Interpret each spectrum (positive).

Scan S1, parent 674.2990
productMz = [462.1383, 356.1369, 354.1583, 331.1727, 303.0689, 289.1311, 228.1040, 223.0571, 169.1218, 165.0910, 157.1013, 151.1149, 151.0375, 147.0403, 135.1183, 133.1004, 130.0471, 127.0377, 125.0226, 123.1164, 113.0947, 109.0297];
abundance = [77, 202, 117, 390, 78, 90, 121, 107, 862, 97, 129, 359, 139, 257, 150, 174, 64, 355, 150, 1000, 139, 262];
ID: Fragments with one fitting formula: 157.1013 C12H13+, 123.1164 C9H15+. No formula scored well. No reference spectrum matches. It comes off at 5.6 min.

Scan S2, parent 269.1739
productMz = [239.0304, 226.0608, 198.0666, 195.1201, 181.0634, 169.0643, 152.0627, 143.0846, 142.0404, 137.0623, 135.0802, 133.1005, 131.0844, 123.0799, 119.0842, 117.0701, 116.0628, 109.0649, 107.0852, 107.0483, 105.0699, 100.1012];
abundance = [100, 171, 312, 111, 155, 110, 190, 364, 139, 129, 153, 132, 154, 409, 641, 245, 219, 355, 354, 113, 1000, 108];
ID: Likely formula C15H24O4 ([M+H]+, ion C15H25O4+). It comes off at 5.6 min.
Annotated peaks: m/z 105.0699 C8H9+ | m/z 107.0483 C7H7O+ | m/z 107.0852 C8H11+ | m/z 109.0649 C7H9O+ | m/z 117.0701 C9H9+ | m/z 119.0842 C9H11+ | m/z 123.0799 C8H11O+ | m/z 131.0844 C10H11+ | m/z 135.0802 C9H11O+ | m/z 143.0846 C11H11+

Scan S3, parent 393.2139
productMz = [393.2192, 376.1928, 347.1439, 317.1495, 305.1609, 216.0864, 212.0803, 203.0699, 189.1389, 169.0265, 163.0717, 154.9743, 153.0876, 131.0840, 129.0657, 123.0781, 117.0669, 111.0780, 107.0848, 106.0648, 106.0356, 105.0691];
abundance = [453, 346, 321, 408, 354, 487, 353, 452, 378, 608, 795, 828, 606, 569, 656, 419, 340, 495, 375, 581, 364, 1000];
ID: Fragments with one fitting formula: 106.0648 C7H8N+. No formula scored well. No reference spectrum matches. It comes off at 5.7 min.

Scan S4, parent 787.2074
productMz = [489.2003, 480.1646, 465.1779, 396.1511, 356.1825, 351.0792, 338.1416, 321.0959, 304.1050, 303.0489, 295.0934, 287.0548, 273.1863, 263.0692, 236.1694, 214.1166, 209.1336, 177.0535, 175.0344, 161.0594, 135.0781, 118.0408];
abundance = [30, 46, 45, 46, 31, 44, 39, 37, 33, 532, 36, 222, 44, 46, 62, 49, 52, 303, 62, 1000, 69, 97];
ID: Tentative composition C37H39O19+. It comes off at 5.7 min.
Annotated peaks: m/z 161.0594 C10H9O2+ | m/z 177.0535 C10H9O3+ | m/z 263.0692 C17H11O3+ | m/z 273.1863 C18H25O2+ | m/z 287.0548 C15H11O6+ | m/z 303.0489 C15H11O7+

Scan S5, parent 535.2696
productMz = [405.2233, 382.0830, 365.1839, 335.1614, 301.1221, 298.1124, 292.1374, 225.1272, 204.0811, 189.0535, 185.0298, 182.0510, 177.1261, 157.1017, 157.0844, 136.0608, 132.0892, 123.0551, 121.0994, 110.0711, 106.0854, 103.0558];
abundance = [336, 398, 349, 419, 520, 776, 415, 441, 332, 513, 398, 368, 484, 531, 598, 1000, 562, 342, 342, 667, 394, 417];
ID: Fragments with one fitting formula: 157.1017 C12H13+, 106.0854 C4H12NO2+. No formula scored well. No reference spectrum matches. It comes off at 5.7 min.

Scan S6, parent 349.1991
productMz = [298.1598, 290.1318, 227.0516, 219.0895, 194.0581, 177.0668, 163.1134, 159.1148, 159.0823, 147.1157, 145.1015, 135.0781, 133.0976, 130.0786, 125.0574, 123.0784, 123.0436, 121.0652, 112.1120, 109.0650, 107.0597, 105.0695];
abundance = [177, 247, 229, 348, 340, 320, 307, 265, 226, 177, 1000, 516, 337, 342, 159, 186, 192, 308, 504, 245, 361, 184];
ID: Tentative composition C20H29O5+. Much of the strong signal is not assigned to this ion. It comes off at 5.7 min.

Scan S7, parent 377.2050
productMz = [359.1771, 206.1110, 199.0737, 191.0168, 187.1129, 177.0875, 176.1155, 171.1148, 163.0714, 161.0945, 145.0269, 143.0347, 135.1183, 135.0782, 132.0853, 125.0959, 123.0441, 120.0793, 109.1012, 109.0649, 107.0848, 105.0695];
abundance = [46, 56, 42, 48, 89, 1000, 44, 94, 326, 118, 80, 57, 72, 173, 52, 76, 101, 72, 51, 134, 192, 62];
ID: Fragments with one fitting formula: 109.1012 C8H13+, 105.0695 C8H9+. No formula scored well. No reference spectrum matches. It comes off at 5.8 min.

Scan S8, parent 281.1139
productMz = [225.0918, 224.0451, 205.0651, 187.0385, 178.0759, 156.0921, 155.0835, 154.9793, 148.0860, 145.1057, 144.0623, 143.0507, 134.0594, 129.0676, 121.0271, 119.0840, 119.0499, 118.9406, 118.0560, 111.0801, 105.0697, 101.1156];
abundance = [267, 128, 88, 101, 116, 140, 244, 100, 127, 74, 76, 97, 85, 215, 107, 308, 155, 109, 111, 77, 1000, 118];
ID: Fragments with one fitting formula: 105.0697 C8H9+. No formula scored well. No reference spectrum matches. It comes off at 5.8 min.

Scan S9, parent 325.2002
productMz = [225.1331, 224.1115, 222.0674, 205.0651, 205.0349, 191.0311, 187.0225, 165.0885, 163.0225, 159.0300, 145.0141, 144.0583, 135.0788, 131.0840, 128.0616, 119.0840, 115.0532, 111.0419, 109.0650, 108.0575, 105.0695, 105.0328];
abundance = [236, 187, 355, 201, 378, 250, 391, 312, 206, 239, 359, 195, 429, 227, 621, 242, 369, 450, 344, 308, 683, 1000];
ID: Tentative composition C18H29O5+. It comes off at 5.8 min.

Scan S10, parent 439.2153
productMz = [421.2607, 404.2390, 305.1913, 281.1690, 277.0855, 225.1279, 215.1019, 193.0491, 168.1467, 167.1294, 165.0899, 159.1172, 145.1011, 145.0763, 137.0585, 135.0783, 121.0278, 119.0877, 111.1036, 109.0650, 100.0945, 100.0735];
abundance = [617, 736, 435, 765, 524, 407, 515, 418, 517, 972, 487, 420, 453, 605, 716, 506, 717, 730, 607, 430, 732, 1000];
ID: Fragments with one fitting formula: 159.1172 C12H15+, 145.1011 C11H13+. No formula scored well. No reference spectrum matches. It comes off at 5.8 min.

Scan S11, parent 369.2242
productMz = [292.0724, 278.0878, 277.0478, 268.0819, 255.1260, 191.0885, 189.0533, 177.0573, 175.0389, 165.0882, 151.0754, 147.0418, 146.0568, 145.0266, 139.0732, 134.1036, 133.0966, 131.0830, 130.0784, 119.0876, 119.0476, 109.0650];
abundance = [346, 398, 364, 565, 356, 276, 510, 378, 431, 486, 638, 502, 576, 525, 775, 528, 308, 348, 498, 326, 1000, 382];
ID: Tentative composition C20H33O6+. This ion alone may not settle the call. Much of the strong signal is not assigned to this ion. It comes off at 5.9 min.

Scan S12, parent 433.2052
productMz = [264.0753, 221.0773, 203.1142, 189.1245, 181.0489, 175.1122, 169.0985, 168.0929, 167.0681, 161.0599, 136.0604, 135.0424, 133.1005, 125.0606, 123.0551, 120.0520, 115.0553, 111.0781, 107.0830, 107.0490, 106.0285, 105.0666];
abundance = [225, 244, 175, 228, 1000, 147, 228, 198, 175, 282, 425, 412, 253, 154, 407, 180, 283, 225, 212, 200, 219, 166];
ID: Fragments with one fitting formula: 125.0606 C7H9O2+. No formula scored well. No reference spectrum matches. It comes off at 5.9 min.

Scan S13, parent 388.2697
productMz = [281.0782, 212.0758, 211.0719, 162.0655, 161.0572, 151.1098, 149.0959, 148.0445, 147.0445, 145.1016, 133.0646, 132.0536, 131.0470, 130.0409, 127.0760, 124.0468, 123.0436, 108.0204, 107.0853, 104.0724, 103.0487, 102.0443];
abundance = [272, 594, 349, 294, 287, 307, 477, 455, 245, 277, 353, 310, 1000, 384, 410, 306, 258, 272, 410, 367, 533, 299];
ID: Fragments with one fitting formula: 145.1016 C11H13+, 127.0760 C7H11O2+, 107.0853 C8H11+, 103.0487 C3H7N2O2+. No formula scored well. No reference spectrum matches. It comes off at 5.9 min.

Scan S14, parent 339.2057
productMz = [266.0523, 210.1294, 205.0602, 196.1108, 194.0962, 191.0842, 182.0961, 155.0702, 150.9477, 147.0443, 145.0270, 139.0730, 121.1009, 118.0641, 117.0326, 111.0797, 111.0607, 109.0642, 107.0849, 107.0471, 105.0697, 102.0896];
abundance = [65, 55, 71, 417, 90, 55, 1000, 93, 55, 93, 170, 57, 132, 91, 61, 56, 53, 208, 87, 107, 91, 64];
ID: Likely formula C21H26N2O2 ([M+H]+, ion C21H27N2O2+). It comes off at 5.9 min.
Annotated peaks: m/z 102.0896 C5H12NO+ | m/z 105.0697 C8H9+ | m/z 107.0849 C8H11+ | m/z 109.0642 C7H9O+ | m/z 111.0797 C7H11O+ | m/z 117.0326 C8H5O+ | m/z 118.0641 C8H8N+ | m/z 145.0270 C9H5O2+ | m/z 147.0443 C9H7O2+ | m/z 182.0961 C13H12N+ | m/z 191.0842 C15H11+ | m/z 194.0962 C14H12N+ | m/z 196.1108 C14H14N+

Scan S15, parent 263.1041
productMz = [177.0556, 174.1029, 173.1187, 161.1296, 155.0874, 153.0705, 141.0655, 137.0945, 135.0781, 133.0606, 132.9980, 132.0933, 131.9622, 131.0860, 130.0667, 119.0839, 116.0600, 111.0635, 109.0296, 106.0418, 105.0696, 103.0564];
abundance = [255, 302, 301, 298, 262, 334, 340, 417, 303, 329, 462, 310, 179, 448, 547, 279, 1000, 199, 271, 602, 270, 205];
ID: Fragments with one fitting formula: 131.0860 C10H11+, 105.0696 C8H9+. No formula scored well. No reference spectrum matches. It comes off at 5.9 min.

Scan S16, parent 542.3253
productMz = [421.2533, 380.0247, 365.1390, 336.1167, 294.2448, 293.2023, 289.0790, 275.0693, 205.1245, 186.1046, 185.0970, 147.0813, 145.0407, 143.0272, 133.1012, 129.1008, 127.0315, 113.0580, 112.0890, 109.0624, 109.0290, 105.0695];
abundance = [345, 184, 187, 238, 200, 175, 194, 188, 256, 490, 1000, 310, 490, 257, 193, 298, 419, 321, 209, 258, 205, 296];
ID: Fragments with one fitting formula: 109.0290 C6H5O2+, 105.0695 C8H9+. No formula scored well. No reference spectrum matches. It comes off at 5.9 min.

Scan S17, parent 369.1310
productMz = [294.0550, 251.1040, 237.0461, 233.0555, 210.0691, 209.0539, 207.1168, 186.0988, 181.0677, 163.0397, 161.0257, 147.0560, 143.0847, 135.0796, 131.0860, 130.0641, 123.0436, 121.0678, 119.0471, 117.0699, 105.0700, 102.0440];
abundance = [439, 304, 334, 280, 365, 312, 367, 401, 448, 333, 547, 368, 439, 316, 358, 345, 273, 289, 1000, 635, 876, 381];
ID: Fragments with one fitting formula: 131.0860 C10H11+, 117.0699 C9H9+, 105.0700 C8H9+. No formula scored well. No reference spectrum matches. It comes off at 5.9 min.

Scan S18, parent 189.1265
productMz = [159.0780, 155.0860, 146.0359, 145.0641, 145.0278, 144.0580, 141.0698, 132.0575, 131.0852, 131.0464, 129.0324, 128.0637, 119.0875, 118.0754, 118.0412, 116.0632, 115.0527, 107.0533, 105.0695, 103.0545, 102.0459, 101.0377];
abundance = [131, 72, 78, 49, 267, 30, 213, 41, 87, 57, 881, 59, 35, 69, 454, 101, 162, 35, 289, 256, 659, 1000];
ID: Fragments with one fitting formula: 131.0852 C10H11+, 105.0695 C8H9+, 103.0545 C8H7+. No formula scored well. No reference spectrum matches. It comes off at 6.0 min.

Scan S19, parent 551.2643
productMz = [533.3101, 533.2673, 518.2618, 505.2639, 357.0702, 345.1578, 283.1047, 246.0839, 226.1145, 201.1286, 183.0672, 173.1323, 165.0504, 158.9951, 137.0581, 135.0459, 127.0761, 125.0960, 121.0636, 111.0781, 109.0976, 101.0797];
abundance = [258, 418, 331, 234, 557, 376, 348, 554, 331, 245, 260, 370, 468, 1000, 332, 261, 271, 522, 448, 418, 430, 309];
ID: Fragments with one fitting formula: 173.1323 C13H17+, 127.0761 C7H11O2+. No formula scored well. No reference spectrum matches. It comes off at 6.0 min.

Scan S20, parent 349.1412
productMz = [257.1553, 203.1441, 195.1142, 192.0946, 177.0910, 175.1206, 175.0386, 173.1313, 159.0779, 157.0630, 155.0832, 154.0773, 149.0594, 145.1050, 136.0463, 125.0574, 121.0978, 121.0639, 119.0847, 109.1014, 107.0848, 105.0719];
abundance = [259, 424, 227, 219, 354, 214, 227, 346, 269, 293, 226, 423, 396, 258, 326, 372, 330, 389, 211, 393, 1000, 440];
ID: Fragments with one fitting formula: 109.1014 C8H13+. No formula scored well. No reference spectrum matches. It comes off at 6.0 min.

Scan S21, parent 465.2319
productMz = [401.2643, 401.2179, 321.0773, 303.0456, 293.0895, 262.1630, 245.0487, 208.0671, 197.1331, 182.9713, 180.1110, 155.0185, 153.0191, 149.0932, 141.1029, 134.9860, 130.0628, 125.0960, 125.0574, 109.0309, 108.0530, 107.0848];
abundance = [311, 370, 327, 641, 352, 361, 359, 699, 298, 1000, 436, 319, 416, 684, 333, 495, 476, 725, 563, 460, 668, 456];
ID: Fragments with one fitting formula: 141.1029 C7H13N2O+. No formula scored well. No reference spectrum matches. It comes off at 6.0 min.

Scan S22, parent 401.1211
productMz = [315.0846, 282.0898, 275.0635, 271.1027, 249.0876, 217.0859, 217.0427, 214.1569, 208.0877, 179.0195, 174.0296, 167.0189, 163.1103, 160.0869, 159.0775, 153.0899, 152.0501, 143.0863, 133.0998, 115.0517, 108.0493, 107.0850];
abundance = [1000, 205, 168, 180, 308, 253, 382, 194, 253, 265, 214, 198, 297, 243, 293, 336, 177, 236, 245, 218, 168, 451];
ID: Fragments with one fitting formula: 107.0850 C8H11+. No formula scored well. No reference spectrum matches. It comes off at 6.0 min.

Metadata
Sample origin: Oldenlandia diffusa
MS platform: 6545 Q-TOF LC/MS
Preparation in this study: 50% ethanol extract; LC-Q-TOF (Agilent 6545), positive ion mode, data-dependent acquisition.
Material: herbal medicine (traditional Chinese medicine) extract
Extract: 50% ethanol
Project: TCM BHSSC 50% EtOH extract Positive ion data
Keywords: TCM, 50% EtOH extract
Accession: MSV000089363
